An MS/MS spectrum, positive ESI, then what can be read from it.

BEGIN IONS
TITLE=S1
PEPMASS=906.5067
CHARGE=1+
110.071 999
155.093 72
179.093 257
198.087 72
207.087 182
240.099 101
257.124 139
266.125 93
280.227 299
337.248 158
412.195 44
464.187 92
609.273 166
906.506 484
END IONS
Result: [M+H]+ of C41H67N11O12; a weak lead is CC(C)CCCCCCCCCC(=O)NC(C(=O)NCC(=O)NC(C)C(=O)NC1COC(=O)C(CCC(N)=O)NC(=O)C(CCC(N)=O)NC(=O)C(Cc2cnc[nH]2)NC1=O)C(C)O or something close to it. Likely class: Peptidomimetics. RT 4.1 min.
Peaks: 110.071 C5H8N3+; 155.093 C6H11N4O+; 179.093 C8H11N4O+; 198.087 C8H12N3O3+; 280.227 C17H30NO2+; 337.248 C19H33N2O3+; 609.273 C24H37N10O9+; 906.506 C41H68N11O12+ precursor

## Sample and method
Organism: Bacillus subtilis
Instrument: Q Exactive
Medium: LB
Dataset: Bacilus subtilis fungus interaction II
Keywords: B. subtilis, non-targted metabolomics, Microbe-Microbe interaction, Chemical Ecology
